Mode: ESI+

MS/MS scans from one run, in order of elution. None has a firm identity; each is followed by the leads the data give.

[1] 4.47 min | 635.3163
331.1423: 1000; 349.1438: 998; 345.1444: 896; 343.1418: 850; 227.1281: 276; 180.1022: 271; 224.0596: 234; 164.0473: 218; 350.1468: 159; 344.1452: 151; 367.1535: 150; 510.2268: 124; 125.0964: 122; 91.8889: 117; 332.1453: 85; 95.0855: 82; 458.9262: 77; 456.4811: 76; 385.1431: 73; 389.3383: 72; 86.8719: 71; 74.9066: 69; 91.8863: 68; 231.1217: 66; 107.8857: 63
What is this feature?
Low-mass fragments fit 125.0964 C8H13O+, 95.0855 C7H11+.

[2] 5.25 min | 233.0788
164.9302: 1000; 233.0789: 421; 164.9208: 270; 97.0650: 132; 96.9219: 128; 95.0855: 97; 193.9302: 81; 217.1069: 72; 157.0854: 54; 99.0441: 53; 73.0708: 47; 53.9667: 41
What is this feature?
Likely inorganic or metal-containing ion. Confidence 0.80.

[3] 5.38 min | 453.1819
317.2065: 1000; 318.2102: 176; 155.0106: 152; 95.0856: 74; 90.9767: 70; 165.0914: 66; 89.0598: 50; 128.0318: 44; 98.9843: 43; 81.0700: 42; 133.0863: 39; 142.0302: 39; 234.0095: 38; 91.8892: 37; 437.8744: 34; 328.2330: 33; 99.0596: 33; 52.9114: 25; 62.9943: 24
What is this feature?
Tentative formulas, best first: C18H34N2O7PS+, score 0.57. Under C18H34N2O7PS+: fragments: 165.0914 C10H13O2+, 155.0106 C3H8O5P+, 98.9843 H4O4P+, 95.0856 C7H11+, 89.0598 C4H9O2+, 81.0700 C6H9+.

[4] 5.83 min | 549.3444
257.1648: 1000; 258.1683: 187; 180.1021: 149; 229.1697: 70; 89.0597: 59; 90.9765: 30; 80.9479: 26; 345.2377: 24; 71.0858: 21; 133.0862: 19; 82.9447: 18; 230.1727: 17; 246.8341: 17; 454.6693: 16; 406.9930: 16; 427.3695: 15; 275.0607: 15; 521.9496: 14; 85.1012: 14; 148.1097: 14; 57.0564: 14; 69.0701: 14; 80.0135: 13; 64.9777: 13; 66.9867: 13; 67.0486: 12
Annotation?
Low-mass fragments fit 89.0597 C4H9O2+. Tentative formulas, best first: C32H45N4O4+, score 0.09.

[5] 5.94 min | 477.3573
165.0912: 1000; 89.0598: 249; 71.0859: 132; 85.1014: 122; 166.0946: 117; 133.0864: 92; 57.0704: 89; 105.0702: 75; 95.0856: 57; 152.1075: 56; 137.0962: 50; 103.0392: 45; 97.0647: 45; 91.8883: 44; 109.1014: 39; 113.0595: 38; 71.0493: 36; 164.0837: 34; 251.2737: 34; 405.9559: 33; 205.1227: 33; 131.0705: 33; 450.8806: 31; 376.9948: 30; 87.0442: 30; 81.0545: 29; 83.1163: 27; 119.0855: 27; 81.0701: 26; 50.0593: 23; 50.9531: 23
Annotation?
Ion formula probably C29H49O5+. This ion alone may not settle the call. Confidence 0.51.
Fragment ions: 57.0704 C4H9+ | 71.0859 C5H11+ | 85.1014 C6H13+ | 95.0856 C7H11+ | 97.0647 C6H9O+ | 103.0392 C4H7O3+ | 105.0702 C8H9+ | 137.0962 C9H13O+ | 165.0912 C10H13O2+

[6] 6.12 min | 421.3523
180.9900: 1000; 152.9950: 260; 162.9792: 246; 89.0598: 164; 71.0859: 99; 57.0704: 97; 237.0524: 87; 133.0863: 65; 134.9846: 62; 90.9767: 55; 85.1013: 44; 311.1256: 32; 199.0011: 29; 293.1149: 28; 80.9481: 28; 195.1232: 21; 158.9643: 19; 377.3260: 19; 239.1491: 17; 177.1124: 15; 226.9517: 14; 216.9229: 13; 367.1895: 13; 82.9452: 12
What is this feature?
Likely formula C23H48O6 ([M+H]+, ion C23H49O6+). Some main peaks are unassigned, so the spectrum may be mixed.

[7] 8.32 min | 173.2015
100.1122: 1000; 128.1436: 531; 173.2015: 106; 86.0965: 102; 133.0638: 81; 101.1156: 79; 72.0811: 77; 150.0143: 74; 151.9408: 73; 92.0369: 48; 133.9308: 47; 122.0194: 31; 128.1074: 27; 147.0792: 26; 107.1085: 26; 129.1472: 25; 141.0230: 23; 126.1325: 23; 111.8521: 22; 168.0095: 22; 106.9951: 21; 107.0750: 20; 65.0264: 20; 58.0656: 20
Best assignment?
Likely formula C10H24N2 ([M+H]+, ion C10H25N2+). A better scan would help confirm this. Confidence 0.92.
Fragment ions: 72.0811 C4H10N+ loss of C6H15N | 86.0965 C5H12N+ loss of C5H13N | 100.1122 C6H14N+ loss of C4H11N | 128.1436 C8H18N+ loss of C2H7N | 173.2015 C10H25N2+ precursor
